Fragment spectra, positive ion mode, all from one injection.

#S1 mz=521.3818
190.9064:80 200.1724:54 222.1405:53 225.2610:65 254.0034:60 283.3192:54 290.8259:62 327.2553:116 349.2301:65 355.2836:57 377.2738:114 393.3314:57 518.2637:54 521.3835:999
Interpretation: Tentative composition C29H54NaO6+. RT = 9.0 min

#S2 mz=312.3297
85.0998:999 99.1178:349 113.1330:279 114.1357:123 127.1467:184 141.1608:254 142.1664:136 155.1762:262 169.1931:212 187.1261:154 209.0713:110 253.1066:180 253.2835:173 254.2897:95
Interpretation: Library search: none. No confident formula. Small ions: 99.1178 C7H15+, 85.0998 C6H13+. RT = 8.5 min

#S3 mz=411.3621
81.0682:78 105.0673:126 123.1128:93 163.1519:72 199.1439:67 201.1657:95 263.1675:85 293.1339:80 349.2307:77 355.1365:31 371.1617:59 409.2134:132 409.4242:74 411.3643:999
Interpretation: Tentative composition C29H47O+. This scan alone may not settle the call. RT = 8.9 min

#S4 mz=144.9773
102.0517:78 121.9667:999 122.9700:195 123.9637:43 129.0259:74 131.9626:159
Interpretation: Reads as inorganic or metal-containing ion. This scan alone may not settle the call. RT = 9.6 min

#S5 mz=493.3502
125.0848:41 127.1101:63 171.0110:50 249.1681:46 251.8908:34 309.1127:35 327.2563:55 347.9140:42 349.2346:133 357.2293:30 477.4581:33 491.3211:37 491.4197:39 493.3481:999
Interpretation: Tentative composition C27H50NaO6+. RT = 8.7 min

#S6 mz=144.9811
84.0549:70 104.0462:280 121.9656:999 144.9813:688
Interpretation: Tentative composition C2H7ClO3P+. Some main peaks are unassigned, so the spectrum may be mixed. RT = 9.3 min

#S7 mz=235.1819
86.0965:116[C5H12N+] 105.0030:6 148.0058:13 176.1207:12[C12H16O+•] 191.0186:13 192.1136:9 192.1631:11 195.0721:14 235.1804:999[precursor]
Interpretation: Tentative composition C14H23N2O+. RT = 9.2 min

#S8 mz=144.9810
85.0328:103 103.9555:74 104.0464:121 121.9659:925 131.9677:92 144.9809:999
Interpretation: Tentative composition C2H7ClO3P+. This scan alone may not settle the call. Some main peaks are unassigned, so the spectrum may be mixed. RT = 9.8 min

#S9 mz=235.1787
86.0965:143[C5H12N+] 170.9451:18 190.0140:22 192.1146:19 235.1800:999[precursor]
Interpretation: Ion C14H23N2O+, likely [M+H]+ of C14H22N2O; structure open. RT = 10.0 min

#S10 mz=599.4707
411.3631:999[C29H47O+] 412.3663:278 413.3701:86
Interpretation: Ion C38H63O5+, likely [M+H]+ of C38H62O5; structure open. RT = 8.9 min.
Structure candidates for C38H62O5 [M+H]+, most likely first: CCC(CCC(C)C1CCC2C3C(=O)C=C4CC(OC(=O)CCCCCCCC(=O)O)CCC4(C)C3CCC12C)C(C)C (in silico): 0.15; not listed: 0.85

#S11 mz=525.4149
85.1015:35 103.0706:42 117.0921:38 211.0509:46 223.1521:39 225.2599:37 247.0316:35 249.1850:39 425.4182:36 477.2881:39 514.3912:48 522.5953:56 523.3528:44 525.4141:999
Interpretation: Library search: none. No confident formula. Small ions: 117.0921 C6H13O2+, 85.1015 C6H13+. RT = 8.7 min

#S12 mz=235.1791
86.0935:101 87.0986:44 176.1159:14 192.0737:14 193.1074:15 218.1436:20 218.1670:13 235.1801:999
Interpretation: The ion is C14H23N2O+. This scan alone may not settle the call. RT = 9.3 min

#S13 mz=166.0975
80.9422:12 83.0593:35[C4H7N2+] 84.0458:27 107.0599:31[C6H7N2+] 107.0910:23 109.0380:28 124.0863:152[C6H10N3+] 125.0843:43 126.0948:40 145.9803:26 148.0887:46 166.0975:999[precursor]
Interpretation: Ion C8H12N3O+, likely [M+H]+ of C8H11N3O; structure open. RT = 9.3 min.
Structure candidates for C8H11N3O [M+H]+, most likely first: CC(=O)Nc1cc(C)cc(N)n1 (in silico): 0.05; CC(=O)Nc1nc(N)ccc1C (in silico): 0.03; CC(=O)Nc1ccc(C)c(N)n1 (in silico): 0.03; not listed: 0.89

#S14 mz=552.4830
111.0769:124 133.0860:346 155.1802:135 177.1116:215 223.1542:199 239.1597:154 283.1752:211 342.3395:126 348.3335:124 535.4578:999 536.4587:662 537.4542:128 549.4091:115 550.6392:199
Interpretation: Tentative composition C30H66NO7+. RT = 8.3 min

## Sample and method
Sample origin: Homo sapiens
Instrument: maXis
Preparation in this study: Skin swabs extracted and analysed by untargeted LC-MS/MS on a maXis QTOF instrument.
This injection: material: skin swab; clinical group: healthy
Dataset: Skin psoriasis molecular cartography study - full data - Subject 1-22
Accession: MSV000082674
